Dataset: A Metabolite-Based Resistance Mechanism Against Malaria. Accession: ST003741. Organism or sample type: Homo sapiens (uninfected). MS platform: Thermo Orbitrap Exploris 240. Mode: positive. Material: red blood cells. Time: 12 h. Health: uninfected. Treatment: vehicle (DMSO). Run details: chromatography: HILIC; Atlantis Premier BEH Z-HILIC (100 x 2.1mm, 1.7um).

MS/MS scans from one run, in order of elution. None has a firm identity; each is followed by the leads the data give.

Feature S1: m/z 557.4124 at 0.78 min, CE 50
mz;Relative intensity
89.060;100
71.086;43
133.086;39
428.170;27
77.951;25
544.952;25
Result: Small ions: 133.086 C6H13O3+, 89.060 C4H9O2+, 71.086 C5H11+. No confident formula. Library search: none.

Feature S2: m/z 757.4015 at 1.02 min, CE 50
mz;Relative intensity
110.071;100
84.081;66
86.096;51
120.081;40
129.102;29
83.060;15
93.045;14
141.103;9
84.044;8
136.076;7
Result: Small ions: 141.103 C7H13N2O+, 136.076 C8H10NO+, 129.102 C6H13N2O+, 120.081 C8H10N+, 110.071 C5H8N3+, 93.045 C5H5N2+, 86.096 C5H12N+, 84.081 C5H10N+, 84.044 C4H6NO+, 83.060 C4H7N2+. No confident formula. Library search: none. The spectrum may be mixed.

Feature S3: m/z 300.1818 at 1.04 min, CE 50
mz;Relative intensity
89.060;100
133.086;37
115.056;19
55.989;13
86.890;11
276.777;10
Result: Tentative composition C12H28NO7+. What was isolated is the M+2 isotope of that ion. Estimated probability 0.54. The spectrum may be mixed.

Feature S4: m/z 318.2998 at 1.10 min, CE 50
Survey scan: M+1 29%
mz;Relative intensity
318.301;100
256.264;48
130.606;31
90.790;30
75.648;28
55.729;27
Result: Ion formula C18H40NO3+; adduct and structure open. This scan alone may not settle the call.

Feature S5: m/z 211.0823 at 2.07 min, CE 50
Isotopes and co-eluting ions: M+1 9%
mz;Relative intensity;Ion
121.040;100;C6H5N2O+ (loss of C2H6N2O2)
139.050;42;C6H7N2O2+ (loss of C2H4N2O)
62.143;26;
75.986;25;
48.193;25;
77.563;25;
155.496;23;
Result: Ion formula C8H11N4O3+; adduct and structure open. Estimated probability 0.96.

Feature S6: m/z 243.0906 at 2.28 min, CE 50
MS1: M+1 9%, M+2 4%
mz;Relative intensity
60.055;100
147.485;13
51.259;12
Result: Tentative composition C17H11N2+. May be an in-source fragment. Much of the strong signal is not assigned to this ion.

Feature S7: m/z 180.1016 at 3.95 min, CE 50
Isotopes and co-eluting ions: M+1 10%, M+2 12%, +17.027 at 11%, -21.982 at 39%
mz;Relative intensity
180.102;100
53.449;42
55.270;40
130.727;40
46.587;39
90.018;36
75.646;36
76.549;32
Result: Ion formula C10H14NO2+; adduct and structure open. This scan alone may not settle the call. Much of the strong signal is not assigned to this ion.

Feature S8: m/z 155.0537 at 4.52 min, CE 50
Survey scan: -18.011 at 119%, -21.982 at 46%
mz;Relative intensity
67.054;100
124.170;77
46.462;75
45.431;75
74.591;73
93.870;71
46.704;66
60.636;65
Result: Tentative composition C3H8N4NaO2+. Another ion of the same compound would help confirm this. Much of the strong signal is not assigned to this ion.

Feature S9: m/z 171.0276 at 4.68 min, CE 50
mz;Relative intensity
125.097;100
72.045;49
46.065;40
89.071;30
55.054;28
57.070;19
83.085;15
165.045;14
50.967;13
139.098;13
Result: Tentative composition C3H8KN4O2+. Another ion of the same compound would help confirm this. Much of the strong signal is not assigned to this ion. The spectrum may be mixed.

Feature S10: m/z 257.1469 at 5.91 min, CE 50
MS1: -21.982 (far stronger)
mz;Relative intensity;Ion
140.068;100;C5H11NNaO2+
74.096;13;C4H12N+
105.529;8;
54.605;8;
79.536;7;
88.087;7;
Result: Tentative composition C10H22N2NaO4+. Estimated probability 0.51.

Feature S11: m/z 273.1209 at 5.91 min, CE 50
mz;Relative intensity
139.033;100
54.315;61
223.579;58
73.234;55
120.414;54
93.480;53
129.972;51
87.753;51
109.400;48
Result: Tentative composition C10H22KN2O4+. Another ion of the same compound would help confirm this. Much of the strong signal is not assigned to this ion.

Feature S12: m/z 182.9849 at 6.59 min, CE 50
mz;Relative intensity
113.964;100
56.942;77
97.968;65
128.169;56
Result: Likely inorganic or metal-containing ion. Estimated probability 0.65.

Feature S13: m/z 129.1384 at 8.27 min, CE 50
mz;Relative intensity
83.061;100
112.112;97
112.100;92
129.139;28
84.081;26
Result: Ion formula C7H17N2+; adduct and structure open. May be an in-source fragment. The spectrum may be mixed.

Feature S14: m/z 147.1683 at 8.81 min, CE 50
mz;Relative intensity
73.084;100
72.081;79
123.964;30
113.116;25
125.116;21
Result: Ion formula C7H20N3+; adduct and structure open. What was isolated is the M+1 isotope of that ion.

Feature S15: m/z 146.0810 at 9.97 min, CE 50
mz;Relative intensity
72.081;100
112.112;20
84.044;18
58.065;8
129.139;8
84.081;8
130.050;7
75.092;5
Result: Precursor loses C2H2O3 to 72.081. Small ions: 130.050 C5H8NO3+, 84.081 C5H10N+, 84.044 C4H6NO+, 72.081 C4H10N+, 58.065 C3H8N+. No confident formula. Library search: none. The spectrum may be mixed.

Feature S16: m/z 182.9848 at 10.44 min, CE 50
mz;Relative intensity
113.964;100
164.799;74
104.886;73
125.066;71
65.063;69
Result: Likely inorganic or metal-containing ion. Estimated probability 0.65.

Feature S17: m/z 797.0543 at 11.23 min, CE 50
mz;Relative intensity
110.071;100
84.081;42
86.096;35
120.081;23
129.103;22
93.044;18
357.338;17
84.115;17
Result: Small ions: 93.044 C5H5N2+, 86.096 C5H12N+, 84.081 C5H10N+. No confident formula. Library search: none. The spectrum may be mixed.

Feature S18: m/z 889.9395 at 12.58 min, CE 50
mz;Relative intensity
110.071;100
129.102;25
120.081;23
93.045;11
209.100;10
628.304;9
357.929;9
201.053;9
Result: Small ions: 129.102 C6H13N2O+, 120.081 C8H10N+, 110.071 C5H8N3+, 93.045 C5H5N2+. No confident formula. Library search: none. The spectrum may be mixed.

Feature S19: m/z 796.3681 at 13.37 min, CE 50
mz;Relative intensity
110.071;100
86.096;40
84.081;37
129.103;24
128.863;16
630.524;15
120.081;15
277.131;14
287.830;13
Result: Small ions: 110.071 C5H8N3+, 86.096 C5H12N+, 84.081 C5H10N+. No confident formula. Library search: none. The spectrum may be mixed.

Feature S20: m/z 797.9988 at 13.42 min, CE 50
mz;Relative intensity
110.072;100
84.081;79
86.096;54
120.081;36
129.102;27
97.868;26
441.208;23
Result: Small ions: 129.102 C6H13N2O+, 120.081 C8H10N+, 110.072 C5H8N3+, 86.096 C5H12N+, 84.081 C5H10N+. No confident formula. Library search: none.

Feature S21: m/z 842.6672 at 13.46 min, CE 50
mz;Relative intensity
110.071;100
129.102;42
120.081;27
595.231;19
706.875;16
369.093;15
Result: Small ions: 129.102 C6H13N2O+, 120.081 C8H10N+, 110.071 C5H8N3+. No confident formula. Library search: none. The spectrum may be mixed.

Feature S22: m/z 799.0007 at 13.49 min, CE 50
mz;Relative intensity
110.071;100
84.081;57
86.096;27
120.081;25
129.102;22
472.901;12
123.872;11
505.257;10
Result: Small ions: 129.102 C6H13N2O+, 120.081 C8H10N+, 110.071 C5H8N3+, 86.096 C5H12N+, 84.081 C5H10N+. No confident formula. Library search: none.

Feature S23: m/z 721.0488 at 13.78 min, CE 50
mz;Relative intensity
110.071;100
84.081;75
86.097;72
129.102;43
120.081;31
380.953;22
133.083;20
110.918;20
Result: Small ions: 129.102 C6H13N2O+, 120.081 C8H10N+, 110.071 C5H8N3+, 86.097 C5H12N+, 84.081 C5H10N+. No confident formula. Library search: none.

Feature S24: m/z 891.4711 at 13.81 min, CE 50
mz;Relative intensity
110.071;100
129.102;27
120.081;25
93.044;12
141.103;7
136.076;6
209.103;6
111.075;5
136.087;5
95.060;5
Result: Small ions: 141.103 C7H13N2O+, 136.076 C8H10NO+, 129.102 C6H13N2O+, 120.081 C8H10N+, 110.071 C5H8N3+, 93.044 C5H5N2+. No confident formula. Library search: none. The spectrum may be mixed.

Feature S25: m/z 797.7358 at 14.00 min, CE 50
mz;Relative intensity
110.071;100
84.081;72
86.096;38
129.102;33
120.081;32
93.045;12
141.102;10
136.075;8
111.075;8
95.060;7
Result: Small ions: 141.102 C7H13N2O+, 136.075 C8H10NO+, 129.102 C6H13N2O+, 120.081 C8H10N+, 110.071 C5H8N3+, 95.060 C5H7N2+, 93.045 C5H5N2+, 86.096 C5H12N+, 84.081 C5H10N+. No confident formula. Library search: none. The spectrum may be mixed.

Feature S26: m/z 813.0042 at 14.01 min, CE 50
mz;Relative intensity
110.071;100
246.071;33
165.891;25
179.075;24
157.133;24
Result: Small ions: 157.133 C8H17N2O+, 110.071 C5H8N3+. No confident formula. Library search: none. The spectrum may be mixed.

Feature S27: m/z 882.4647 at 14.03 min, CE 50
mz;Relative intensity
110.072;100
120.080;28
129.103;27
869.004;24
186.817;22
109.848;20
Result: Small ions: 120.080 C8H10N+, 110.072 C5H8N3+. No confident formula. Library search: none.

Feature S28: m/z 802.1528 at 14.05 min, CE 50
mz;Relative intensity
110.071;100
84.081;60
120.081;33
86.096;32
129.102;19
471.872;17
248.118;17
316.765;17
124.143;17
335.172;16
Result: Small ions: 129.102 C6H13N2O+, 120.081 C8H10N+, 110.071 C5H8N3+, 86.096 C5H12N+, 84.081 C5H10N+. No confident formula. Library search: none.

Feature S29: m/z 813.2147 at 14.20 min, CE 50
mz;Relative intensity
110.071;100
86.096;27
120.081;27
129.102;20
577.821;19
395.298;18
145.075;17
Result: Small ions: 145.075 C9H9N2+, 129.102 C6H13N2O+, 120.081 C8H10N+, 110.071 C5H8N3+, 86.096 C5H12N+. No confident formula. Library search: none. The spectrum may be mixed.

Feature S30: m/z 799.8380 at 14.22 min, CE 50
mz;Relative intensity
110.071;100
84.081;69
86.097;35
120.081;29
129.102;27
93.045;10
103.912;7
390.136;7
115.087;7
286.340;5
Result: Small ions: 129.102 C6H13N2O+, 120.081 C8H10N+, 115.087 C5H11N2O+, 110.071 C5H8N3+, 93.045 C5H5N2+, 86.097 C5H12N+, 84.081 C5H10N+. No confident formula. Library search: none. The spectrum may be mixed.

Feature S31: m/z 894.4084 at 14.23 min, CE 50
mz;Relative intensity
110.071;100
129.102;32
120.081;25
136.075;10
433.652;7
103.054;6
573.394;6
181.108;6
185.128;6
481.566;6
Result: Small ions: 136.075 C8H10NO+, 129.102 C6H13N2O+, 120.081 C8H10N+, 110.071 C5H8N3+, 103.054 C8H7+. No confident formula. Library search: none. The spectrum may be mixed.

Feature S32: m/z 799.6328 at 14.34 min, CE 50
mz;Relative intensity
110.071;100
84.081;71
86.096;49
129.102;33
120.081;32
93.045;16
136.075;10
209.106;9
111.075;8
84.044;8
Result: Small ions: 136.075 C8H10NO+, 129.102 C6H13N2O+, 120.081 C8H10N+, 110.071 C5H8N3+, 93.045 C5H5N2+, 86.096 C5H12N+, 84.081 C5H10N+, 84.044 C4H6NO+. No confident formula. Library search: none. The spectrum may be mixed.

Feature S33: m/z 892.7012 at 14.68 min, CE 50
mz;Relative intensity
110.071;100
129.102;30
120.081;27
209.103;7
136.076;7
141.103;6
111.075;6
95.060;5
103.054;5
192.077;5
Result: Small ions: 129.102 C6H13N2O+, 120.081 C8H10N+, 110.071 C5H8N3+, 103.054 C8H7+, 95.060 C5H7N2+. No confident formula. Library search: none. The spectrum may be mixed.

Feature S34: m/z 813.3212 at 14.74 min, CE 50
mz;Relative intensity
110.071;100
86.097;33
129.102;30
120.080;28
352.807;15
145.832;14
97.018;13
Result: Small ions: 129.102 C6H13N2O+, 120.080 C8H10N+, 110.071 C5H8N3+, 86.097 C5H12N+. No confident formula. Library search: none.
